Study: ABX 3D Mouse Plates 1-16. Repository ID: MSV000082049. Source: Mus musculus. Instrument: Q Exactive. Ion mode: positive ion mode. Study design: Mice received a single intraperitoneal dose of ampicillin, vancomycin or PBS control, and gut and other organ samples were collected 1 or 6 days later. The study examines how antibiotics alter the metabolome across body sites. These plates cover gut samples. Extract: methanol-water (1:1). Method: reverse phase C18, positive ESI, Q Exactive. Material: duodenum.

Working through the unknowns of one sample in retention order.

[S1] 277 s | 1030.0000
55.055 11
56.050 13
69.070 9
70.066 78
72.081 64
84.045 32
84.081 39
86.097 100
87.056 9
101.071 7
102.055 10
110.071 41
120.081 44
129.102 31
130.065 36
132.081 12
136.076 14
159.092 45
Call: By mass alone: 159.092 C10H11N2+, 120.081 C8H10N+, 86.097 C5H12N+, 72.081 C4H10N+, 70.066 C4H8N+. Often a marker: 159.092 (tryptophan immonium), 120.081 (phenylalanine immonium), 86.097 (leucine or isoleucine immonium); isomers are possible.

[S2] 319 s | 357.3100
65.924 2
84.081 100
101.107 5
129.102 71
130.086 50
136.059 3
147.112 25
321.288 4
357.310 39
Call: Peaks explained: 130.086 C6H12NO2+, 84.081 C5H10N+. Ion C20H41N2O3+, likely [M+H]+ of C20H40N2O3; structure open. Class: Carboxylic acids and derivatives.
Ranked candidates for C20H40N2O3 [M+H]+: N6-myristoyl lysine, CCCCCCCCCCCCCC(=O)NCCCCC(N)C(=O)O, p=13%; Lys-C14:0, CCCCCCCCCCCCCC(=O)NC(CCCCN)C(=O)O, p=13%; other, p=74%

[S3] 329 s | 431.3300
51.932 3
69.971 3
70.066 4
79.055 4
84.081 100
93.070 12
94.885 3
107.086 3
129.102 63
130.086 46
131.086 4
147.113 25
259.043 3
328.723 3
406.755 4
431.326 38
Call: By mass alone: 147.113 C6H15N2O2+, 130.086 C6H12NO2+, 93.070 C7H9+, 84.081 C5H10N+. Often a marker: 84.081 (lysine or pipecolate immonium); isomers are possible. Formula candidates: C23H47N2O3S+ (score 0.37, explains 80%).

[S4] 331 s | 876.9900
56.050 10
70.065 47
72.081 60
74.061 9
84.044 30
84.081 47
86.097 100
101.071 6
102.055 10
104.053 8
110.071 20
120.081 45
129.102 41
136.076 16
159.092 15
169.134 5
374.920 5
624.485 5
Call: By mass alone: 120.081 C8H10N+, 86.097 C5H12N+, 84.081 C5H10N+, 72.081 C4H10N+, 70.065 C4H8N+. Often a marker: 120.081 (phenylalanine immonium), 86.097 (leucine or isoleucine immonium), 84.081 (lysine or pipecolate immonium); isomers are possible.

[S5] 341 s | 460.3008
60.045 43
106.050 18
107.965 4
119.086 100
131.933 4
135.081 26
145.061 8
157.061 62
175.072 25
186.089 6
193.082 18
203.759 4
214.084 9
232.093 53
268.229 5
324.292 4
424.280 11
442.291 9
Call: Precursor loses 2 H2O to 424.280. Peaks explained: 232.093 C8H14N3O5+, 157.061 C6H9N2O3+, 119.086 C9H11+, 60.045 C2H6NO+. [M+H]+ of C22H41N3O7; a weak lead is CCCCCCCCCCCCCC(=O)NCC(=O)NC(CO)C(=O)NC(CO)C(=O)O or something close to it.
Ranked candidates for C22H41N3O7 [M+H]+: CCCCCCCCCCCCCC(=O)NCC(=O)NC(CO)C(=O)NC(CO)C(=O)O, p=58%; other, p=42%

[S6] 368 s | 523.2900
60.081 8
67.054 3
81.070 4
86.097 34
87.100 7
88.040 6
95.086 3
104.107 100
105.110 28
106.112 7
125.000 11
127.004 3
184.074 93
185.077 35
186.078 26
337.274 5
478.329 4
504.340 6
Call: By mass alone: 104.107 C5H14NO+, 88.040 C3H6NO2+, 86.097 C5H12N+, 60.081 C3H10N+. Often a marker: 104.107 (choline); isomers are possible.

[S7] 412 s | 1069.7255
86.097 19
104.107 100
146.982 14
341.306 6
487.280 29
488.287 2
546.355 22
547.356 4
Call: By mass alone: 104.107 C5H14NO+, 86.097 C5H12N+. Often a marker: 104.107 (choline), 86.097 (leucine or isoleucine immonium); isomers are possible.

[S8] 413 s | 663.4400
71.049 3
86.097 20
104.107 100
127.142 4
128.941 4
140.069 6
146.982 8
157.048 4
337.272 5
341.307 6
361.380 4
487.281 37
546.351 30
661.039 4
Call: By mass alone: 104.107 C5H14NO+, 86.097 C5H12N+. Often a marker: 104.107 (choline), 86.097 (leucine or isoleucine immonium); isomers are possible.

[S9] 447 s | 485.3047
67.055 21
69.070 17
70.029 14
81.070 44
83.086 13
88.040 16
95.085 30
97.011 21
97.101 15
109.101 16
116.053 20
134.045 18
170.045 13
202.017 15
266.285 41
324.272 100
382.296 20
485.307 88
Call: Fragments: 324.272 C20H38NS+, 81.070 C6H9+. Ion C25H45N2O5S+, likely [M+H]+ of C25H44N2O5S; structure open.

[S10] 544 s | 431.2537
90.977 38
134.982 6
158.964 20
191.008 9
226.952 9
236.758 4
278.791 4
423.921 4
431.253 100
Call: Tentative composition C20H41NaO6P+. This ion alone may not settle the call.
